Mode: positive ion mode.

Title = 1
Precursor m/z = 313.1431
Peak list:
65.0406: 4
91.0547: 81 [C7H7+]
121.0301: 5
149.0229: 100 [C8H5O3+]
205.0856: 26 [C12H13O3+]
239.0752: 4
296.2646: 3
313.1434: 46 [C19H21O4+ precursor]
//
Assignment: Likely Benzyl butyl phthalate, CCCCOC(=O)c1ccccc1C(=O)OCc1ccccc1 or a close isomer (C19H20O4, [M+H]+). Likely class: Benzene and substituted derivatives. Estimated probability 0.81. RT 62 s.
Possible structures for C19H20O4 [M+H]+ (probability): Benzyl butyl phthalate, CCCCOC(=O)c1ccccc1C(=O)OCc1ccccc1 45%; none of these 55%

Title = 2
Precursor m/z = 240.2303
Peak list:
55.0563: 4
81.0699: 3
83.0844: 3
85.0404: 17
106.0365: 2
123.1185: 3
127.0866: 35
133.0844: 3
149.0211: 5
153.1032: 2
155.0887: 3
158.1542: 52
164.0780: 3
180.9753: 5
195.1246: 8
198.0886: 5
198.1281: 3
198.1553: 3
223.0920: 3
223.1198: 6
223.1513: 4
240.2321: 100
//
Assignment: Composition C15H30NO+; not identified further. A better scan would help confirm this. RT 64 s.

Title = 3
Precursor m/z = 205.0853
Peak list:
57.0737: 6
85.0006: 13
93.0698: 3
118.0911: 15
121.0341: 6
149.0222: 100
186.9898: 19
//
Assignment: Composition C12H13O3+; not identified further. A better scan would help confirm this. RT 67 s.

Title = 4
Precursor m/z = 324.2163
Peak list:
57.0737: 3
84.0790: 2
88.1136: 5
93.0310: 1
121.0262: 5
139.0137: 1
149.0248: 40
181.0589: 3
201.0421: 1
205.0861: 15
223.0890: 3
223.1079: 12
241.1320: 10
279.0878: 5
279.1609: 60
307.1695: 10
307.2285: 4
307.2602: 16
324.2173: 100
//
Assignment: Composition C18H30NO4+; not identified further. A better scan would help confirm this. RT 67 s.

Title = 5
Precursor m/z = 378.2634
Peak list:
55.0562: 5
83.0882: 11
100.1125: 100 [C6H14N+]
149.0249: 2
205.0921: 2
256.9643: 9
257.9655: 9
259.1547: 3
279.0946: 6
279.1612: 3
305.2298: 7
378.2638: 71 [C22H36NO4+ precursor]
//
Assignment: Ion C22H36NO4+, likely [M+H]+ of C22H35NO4; structure open. Likely class: Benzene and substituted derivatives. A better scan would help confirm this. Estimated probability 0.79. RT 68 s.
Possible structures for C22H35NO4 [M+H]+ (probability): CCCCCCCCOC(=O)c1ccccc1C(=O)OCCN(CC)CC 14%; none of these 86%

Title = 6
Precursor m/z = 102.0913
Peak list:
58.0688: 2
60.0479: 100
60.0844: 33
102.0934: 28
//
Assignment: Tentative composition C5H12NO+. RT 69 s.

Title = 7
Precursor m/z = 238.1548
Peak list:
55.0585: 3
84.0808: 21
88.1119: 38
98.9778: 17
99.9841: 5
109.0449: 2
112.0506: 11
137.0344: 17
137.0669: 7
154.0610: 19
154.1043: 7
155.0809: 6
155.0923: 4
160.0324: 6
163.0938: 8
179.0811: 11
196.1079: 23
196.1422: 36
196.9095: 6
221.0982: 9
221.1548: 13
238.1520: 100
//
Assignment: Mass differences fit C3H6 to 196.1079, C3H9N to 179.0811. Small ions: 154.0610 C6H8N3O2+, 88.1119 C5H14N+, 84.0808 C5H10N+. Possible markers: 84.0808 (lysine or pipecolate immonium). RT 69 s.

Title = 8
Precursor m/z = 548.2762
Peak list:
120.9652: 1
164.0048: 2
195.0024: 2 [C3H9NaO6P+]
207.9957: 1
313.2382: 1 [C18H33O4+]
363.2849: 4
376.2815: 1
385.2722: 6
385.2832: 3
407.2562: 11
407.2909: 1
413.1267: 1
465.2220: 1
487.2012: 2
487.2219: 3 [C25H37NaO6P+]
505.2323: 29 [C25H39NaO7P+]
530.2763: 1
531.1685: 1
531.1835: 2
531.2083: 3
546.5443: 2
548.2722: 100 [C27H44NNaO7P+ precursor]
//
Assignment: Tentatively the lipid LPE 22:6 (C27H44NO7P, [M+Na]+). Estimated probability 0.64. RT 71 s.

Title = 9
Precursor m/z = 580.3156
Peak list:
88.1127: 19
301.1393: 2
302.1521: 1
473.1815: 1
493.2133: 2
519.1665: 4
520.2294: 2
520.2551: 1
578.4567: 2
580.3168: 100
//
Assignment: Small ions: 88.1127 C5H14N+. RT 71 s.

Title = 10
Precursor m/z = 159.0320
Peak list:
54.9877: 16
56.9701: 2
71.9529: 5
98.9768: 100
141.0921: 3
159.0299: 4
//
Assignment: Reads as inorganic or metal-containing ion. Estimated probability 0.80. RT 72 s.

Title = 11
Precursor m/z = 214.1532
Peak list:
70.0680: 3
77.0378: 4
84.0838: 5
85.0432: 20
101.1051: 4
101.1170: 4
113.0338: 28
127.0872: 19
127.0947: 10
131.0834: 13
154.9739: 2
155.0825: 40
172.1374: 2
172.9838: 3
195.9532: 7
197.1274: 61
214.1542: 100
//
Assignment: Mass differences fit NH3 to 197.1274. Small ions: 113.0338 C4H5N2O2+. RT 72 s.

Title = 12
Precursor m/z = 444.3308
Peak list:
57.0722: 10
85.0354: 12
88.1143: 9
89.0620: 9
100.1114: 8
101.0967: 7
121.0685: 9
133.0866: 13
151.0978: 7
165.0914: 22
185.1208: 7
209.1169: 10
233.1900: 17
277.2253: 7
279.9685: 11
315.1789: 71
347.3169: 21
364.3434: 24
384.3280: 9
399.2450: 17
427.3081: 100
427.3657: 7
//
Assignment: Composition C24H46NO6+; not identified further. A better scan would help confirm this. RT 73 s.

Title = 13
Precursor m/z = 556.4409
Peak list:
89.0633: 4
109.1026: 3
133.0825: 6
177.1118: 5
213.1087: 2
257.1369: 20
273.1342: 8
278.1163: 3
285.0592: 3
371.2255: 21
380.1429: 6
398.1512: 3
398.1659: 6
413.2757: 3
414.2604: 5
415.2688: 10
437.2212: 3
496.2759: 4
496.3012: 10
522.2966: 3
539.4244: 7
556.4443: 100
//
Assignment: Ion C28H62NO9+, likely [M+NH4]+ of C28H58O9; structure open. RT 74 s.

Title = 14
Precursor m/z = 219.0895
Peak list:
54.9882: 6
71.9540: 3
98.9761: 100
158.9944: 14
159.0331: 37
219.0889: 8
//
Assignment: Reads as metal adduct ion. Estimated probability 0.71. RT 75 s.

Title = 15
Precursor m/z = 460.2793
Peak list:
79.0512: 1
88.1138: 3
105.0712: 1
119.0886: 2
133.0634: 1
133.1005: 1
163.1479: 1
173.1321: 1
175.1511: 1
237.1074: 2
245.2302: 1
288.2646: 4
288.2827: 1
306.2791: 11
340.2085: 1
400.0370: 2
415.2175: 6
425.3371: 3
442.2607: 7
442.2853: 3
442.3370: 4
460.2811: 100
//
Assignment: Small ions: 173.1321 C13H17+, 163.1479 C12H19+, 133.1005 C10H13+. RT 75 s.

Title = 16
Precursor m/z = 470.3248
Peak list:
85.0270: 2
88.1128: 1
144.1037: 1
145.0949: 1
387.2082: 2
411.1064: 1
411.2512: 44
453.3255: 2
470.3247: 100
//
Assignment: Mass differences fit C3H9N to 411.2512. Tentative formulas, best first: C29H44NO4+ 0.56. If right, neutral C29H43NO4, [M+H]+. RT 75 s.

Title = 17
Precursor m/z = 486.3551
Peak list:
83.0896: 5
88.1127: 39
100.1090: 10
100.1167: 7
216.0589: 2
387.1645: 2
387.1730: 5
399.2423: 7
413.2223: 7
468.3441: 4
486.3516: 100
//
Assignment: Small ions: 88.1127 C5H14N+. Tentative formulas, best first: C30H48NO4+ 0.59. RT 76 s.

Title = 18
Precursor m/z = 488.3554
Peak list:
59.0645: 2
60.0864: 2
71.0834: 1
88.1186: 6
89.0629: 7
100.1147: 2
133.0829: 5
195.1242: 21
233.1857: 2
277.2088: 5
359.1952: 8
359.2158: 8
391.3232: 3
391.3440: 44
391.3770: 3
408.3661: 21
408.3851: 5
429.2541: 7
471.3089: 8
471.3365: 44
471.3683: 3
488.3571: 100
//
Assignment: Composition C26H50NO7+; not identified further. A better scan would help confirm this. RT 76 s.

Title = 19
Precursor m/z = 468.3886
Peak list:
85.0234: 3
88.1181: 7
89.0600: 10
100.1125: 3
102.1250: 3
133.0842: 11
169.0273: 9
177.1137: 11
177.1229: 3
184.0769: 9
282.2781: 12
283.1754: 100 [C12H27O7+]
327.2655: 18
327.2985: 8
381.2019: 4
381.2267: 9
436.2844: 2
438.1629: 16
451.2467: 5
451.3602: 33
//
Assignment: Tentative composition C24H54NO7+. The call may need more than this one scan. Estimated probability 0.64. RT 78 s.

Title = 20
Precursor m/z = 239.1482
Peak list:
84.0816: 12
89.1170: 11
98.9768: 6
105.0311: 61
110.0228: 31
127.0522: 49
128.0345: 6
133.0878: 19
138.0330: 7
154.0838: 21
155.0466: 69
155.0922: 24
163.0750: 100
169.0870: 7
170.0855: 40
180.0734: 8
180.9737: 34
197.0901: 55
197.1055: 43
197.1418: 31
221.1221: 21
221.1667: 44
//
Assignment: Small ions: 155.0922 C6H11N4O+, 110.0228 C5H4NO2+, 84.0816 C5H10N+. RT 80 s.

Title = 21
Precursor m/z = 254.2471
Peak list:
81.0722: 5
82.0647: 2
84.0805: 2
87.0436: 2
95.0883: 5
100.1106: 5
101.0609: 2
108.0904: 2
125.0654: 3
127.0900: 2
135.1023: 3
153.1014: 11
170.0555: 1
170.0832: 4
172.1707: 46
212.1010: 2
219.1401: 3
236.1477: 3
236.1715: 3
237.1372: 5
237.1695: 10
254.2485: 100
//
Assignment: Tentative composition C16H32NO+. RT 80 s.

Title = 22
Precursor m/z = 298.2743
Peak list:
67.0539: 5 [C5H7+]
69.0724: 3
81.0723: 3
86.0651: 3
91.0581: 3
102.1277: 3
127.0597: 4
127.0848: 4
196.1406: 3
196.9199: 17
240.1707: 3
245.2235: 5
250.2442: 7
256.9645: 8
256.9824: 5
262.2485: 7
263.2284: 3
263.2406: 4
280.2637: 100 [C18H34NO+]
281.1773: 3
282.0547: 5
298.2722: 56 [C18H36NO2+ precursor]
//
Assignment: Composition C18H36NO2+; not identified further. A better scan would help confirm this. Estimated probability 0.94. RT 80 s.

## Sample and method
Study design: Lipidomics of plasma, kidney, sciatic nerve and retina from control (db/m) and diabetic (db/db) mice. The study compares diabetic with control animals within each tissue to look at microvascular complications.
Run type: pooled QC
Title: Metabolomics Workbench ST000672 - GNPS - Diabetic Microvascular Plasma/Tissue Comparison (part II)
